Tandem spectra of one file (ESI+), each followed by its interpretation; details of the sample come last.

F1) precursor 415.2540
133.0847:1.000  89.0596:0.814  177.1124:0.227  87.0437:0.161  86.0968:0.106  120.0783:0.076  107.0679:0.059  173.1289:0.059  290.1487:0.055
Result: By mass alone: 89.0596 C4H9O2+, 87.0437 C4H7O2+, 86.0968 C5H12N+. Commonly read as 89.0596 (polyethylene glycol unit), though other structures fit. Observed at 3.0 min.

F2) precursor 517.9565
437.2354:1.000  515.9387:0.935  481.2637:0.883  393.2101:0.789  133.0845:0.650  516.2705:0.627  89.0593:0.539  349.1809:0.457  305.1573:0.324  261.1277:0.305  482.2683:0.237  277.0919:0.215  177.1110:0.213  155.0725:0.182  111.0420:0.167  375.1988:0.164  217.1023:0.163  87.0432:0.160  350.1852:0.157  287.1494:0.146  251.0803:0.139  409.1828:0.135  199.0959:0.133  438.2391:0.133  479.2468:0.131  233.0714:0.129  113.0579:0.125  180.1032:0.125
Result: By mass alone: 89.0593 C4H9O2+, 87.0432 C4H7O2+. Commonly read as 89.0593 (polyethylene glycol unit), though other structures fit. Observed at 4.1 min.

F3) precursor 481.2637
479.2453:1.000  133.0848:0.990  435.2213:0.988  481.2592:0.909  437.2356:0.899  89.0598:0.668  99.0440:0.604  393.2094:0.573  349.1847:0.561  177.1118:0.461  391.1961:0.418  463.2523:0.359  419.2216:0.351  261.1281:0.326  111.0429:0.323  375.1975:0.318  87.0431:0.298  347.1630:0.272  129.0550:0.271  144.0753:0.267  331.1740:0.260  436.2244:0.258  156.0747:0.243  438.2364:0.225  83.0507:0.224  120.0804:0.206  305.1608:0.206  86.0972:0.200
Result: Neutral losses: H2O to 463.2523, C2H6O to 435.2213. By mass alone: 120.0804 C8H10N+, 89.0598 C4H9O2+, 87.0431 C4H7O2+, 86.0972 C5H12N+. Commonly read as 120.0804 (phenylalanine immonium), 89.0598 (polyethylene glycol unit), 86.0972 (leucine or isoleucine immonium), though other structures fit. Observed at 3.8 min.

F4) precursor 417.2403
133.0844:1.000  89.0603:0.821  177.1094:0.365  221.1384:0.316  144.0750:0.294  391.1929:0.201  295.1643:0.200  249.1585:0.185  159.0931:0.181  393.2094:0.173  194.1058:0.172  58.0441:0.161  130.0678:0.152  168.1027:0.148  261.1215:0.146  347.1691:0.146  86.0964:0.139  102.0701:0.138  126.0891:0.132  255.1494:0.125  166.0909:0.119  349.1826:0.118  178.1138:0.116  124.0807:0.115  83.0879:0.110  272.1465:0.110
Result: By mass alone: 144.0750 C5H10N3O2+, 89.0603 C4H9O2+, 86.0964 C5H12N+. Commonly read as 89.0603 (polyethylene glycol unit), though other structures fit. Observed at 3.7 min.

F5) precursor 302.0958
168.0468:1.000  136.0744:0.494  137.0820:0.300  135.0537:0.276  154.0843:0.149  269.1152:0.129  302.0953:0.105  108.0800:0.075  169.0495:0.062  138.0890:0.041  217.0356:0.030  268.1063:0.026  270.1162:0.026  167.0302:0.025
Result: Tentatively Cc1c[nH]c(CSc2nc3ccc(O)cc3[nH]2)c(C)c1=O (C15H15N3O2S, [M+H]+). Likely class: Benzimidazoles. Observed at 1.7 min.
Peaks:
  302.0953: C15H16N3O2S+ precursor
  168.0468: C8H10NOS+
  154.0843: C8H12NO2+
  136.0744: C8H10NO+
  135.0537: C7H7N2O+
  108.0800: C7H10N+
Structure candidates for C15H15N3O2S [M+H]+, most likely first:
  Cc1c[nH]c(CSc2nc3ccc(O)cc3[nH]2)c(C)c1=O, p=58%
  COc1ccnc(CSc2nc3c(O)cccc3[nH]2)c1C (in silico), p=4%
  other, p=38%

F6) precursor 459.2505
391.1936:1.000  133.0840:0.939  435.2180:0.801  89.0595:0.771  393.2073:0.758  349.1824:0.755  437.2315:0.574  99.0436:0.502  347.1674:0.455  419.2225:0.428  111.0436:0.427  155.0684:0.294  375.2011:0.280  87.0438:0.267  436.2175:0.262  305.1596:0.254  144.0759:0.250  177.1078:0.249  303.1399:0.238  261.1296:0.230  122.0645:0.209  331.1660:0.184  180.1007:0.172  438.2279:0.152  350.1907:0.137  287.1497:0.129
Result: By mass alone: 89.0595 C4H9O2+, 87.0438 C4H7O2+. Commonly read as 89.0595 (polyethylene glycol unit), though other structures fit. Observed at 3.7 min.

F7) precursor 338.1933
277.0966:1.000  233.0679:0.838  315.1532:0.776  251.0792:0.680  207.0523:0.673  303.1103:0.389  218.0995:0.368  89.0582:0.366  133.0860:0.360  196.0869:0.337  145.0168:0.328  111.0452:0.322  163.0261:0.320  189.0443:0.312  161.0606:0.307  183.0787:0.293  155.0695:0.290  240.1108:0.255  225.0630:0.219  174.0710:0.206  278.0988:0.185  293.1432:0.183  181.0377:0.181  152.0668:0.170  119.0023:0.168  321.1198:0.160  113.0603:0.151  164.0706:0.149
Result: By mass alone: 113.0603 C6H9O2+, 89.0582 C4H9O2+. Commonly read as 89.0582 (polyethylene glycol unit), though other structures fit. Observed at 3.4 min.

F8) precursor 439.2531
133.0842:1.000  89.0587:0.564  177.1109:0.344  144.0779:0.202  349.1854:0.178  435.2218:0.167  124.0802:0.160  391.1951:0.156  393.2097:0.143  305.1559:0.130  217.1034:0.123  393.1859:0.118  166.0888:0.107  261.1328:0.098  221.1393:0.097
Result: Neutral losses: C2H6O to 393.2097. By mass alone: 89.0587 C4H9O2+. Commonly read as 89.0587 (polyethylene glycol unit), though other structures fit. Observed at 3.8 min.

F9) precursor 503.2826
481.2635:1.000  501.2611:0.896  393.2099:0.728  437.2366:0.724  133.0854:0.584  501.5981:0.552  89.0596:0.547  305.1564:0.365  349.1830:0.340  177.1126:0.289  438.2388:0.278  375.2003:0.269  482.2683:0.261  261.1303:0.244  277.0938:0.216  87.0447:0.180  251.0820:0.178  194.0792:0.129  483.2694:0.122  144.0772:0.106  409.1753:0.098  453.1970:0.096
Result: By mass alone: 89.0596 C4H9O2+, 87.0447 C4H7O2+. Commonly read as 89.0596 (polyethylene glycol unit), though other structures fit. Observed at 4.0 min.

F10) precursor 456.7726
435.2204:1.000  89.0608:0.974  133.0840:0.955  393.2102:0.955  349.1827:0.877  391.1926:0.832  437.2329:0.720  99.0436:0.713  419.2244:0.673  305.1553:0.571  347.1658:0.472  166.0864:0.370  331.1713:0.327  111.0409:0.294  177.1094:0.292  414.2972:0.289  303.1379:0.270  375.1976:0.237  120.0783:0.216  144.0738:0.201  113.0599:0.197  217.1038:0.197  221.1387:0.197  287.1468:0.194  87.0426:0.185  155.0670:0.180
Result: By mass alone: 113.0599 C6H9O2+, 87.0426 C4H7O2+. Observed at 3.7 min.

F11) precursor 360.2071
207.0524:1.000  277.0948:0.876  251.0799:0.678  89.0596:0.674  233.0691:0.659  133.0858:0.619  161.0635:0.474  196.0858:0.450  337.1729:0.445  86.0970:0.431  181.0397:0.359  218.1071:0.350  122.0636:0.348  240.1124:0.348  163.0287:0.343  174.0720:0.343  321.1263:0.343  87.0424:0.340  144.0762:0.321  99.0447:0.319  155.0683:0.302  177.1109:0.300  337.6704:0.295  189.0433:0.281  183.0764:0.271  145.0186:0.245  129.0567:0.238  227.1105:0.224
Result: By mass alone: 99.0447 C5H7O2+, 89.0596 C4H9O2+, 87.0424 C4H7O2+, 86.0970 C5H12N+. Commonly read as 89.0596 (polyethylene glycol unit), 86.0970 (leucine or isoleucine immonium), though other structures fit. Observed at 3.5 min.

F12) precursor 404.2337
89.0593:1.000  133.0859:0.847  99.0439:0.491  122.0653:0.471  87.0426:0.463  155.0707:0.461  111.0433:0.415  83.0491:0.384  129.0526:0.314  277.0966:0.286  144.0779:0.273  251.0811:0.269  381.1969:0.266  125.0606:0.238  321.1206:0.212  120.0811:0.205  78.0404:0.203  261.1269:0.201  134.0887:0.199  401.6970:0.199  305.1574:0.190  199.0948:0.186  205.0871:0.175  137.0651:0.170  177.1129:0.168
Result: By mass alone: 120.0811 C8H10N+, 89.0593 C4H9O2+, 87.0426 C4H7O2+. Commonly read as 120.0811 (phenylalanine immonium), 89.0593 (polyethylene glycol unit), though other structures fit. Observed at 3.6 min.

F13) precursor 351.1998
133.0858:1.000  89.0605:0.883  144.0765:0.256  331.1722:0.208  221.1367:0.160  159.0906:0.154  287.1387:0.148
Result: Candidate ion formulas, none certain: C16H31O8+, score 0.47. By mass alone: 89.0605 C4H9O2+. Commonly read as 89.0605 (polyethylene glycol unit), though other structures fit. Observed at 3.5 min.

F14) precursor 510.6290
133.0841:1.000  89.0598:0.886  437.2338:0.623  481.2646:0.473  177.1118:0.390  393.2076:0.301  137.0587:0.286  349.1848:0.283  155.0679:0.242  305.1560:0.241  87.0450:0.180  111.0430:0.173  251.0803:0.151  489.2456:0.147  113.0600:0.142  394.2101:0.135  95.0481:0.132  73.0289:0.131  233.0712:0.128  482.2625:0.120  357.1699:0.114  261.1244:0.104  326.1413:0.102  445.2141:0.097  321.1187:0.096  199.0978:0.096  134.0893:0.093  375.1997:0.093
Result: By mass alone: 113.0600 C6H9O2+, 89.0598 C4H9O2+, 73.0289 C3H5O2+. Commonly read as 89.0598 (polyethylene glycol unit), though other structures fit. Observed at 4.0 min.

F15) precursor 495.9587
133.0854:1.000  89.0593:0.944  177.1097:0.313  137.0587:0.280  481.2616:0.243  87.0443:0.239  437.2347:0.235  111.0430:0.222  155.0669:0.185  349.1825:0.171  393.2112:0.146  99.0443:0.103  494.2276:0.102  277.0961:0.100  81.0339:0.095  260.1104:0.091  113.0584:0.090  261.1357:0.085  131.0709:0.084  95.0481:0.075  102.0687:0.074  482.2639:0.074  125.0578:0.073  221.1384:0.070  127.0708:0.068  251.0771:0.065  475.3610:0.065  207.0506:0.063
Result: By mass alone: 99.0443 C5H7O2+, 89.0593 C4H9O2+, 87.0443 C4H7O2+, 81.0339 C5H5O+. Commonly read as 89.0593 (polyethylene glycol unit), though other structures fit. Observed at 4.0 min.

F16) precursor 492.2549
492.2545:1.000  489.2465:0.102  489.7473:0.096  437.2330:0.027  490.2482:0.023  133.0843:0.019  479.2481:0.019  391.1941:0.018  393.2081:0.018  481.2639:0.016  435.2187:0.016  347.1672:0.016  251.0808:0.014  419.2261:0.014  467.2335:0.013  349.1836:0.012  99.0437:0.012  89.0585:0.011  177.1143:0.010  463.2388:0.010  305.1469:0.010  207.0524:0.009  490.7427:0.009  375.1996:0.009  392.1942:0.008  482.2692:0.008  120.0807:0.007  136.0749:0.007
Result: By mass alone: 120.0807 C8H10N+, 89.0585 C4H9O2+. Observed at 3.8 min.

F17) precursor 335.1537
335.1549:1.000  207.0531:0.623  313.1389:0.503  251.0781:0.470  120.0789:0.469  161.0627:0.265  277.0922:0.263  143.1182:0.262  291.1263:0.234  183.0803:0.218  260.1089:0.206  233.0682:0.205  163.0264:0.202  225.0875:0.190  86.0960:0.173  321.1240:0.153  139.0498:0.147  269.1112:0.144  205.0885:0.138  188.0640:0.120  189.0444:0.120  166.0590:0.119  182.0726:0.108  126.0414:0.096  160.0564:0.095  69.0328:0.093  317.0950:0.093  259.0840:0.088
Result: Likely metal adduct ion. Observed at 3.4 min.

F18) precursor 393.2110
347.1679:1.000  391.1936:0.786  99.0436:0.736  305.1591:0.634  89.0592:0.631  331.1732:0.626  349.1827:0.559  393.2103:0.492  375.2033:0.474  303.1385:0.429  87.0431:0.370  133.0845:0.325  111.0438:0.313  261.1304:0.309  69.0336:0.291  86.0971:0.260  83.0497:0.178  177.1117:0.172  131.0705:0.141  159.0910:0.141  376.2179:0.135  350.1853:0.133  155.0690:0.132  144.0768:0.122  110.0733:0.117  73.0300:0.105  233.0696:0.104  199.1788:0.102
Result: Candidate ion formulas, none certain: C19H29N4O5+, score 0.21. Neutral losses: C2H6O to 347.1679. By mass alone: 89.0592 C4H9O2+, 87.0431 C4H7O2+, 86.0971 C5H12N+, 83.0497 C5H7O+. Commonly read as 89.0592 (polyethylene glycol unit), 86.0971 (leucine or isoleucine immonium), though other structures fit. Observed at 3.6 min.

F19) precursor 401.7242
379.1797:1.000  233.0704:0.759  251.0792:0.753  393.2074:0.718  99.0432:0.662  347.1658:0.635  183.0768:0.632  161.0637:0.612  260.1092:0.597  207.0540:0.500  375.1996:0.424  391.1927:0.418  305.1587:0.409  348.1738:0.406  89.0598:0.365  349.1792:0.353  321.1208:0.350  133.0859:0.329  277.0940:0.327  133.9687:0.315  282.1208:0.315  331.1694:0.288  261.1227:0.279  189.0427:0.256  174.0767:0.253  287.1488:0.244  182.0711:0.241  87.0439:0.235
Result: By mass alone: 89.0598 C4H9O2+, 87.0439 C4H7O2+. Commonly read as 89.0598 (polyethylene glycol unit), though other structures fit. Observed at 3.6 min.

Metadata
Source: Homo sapiens
MS platform: impact
Clinical group: Crohn's disease
Treatment: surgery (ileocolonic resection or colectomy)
Material: feces
Study: SEED Grants - IBD Fecal
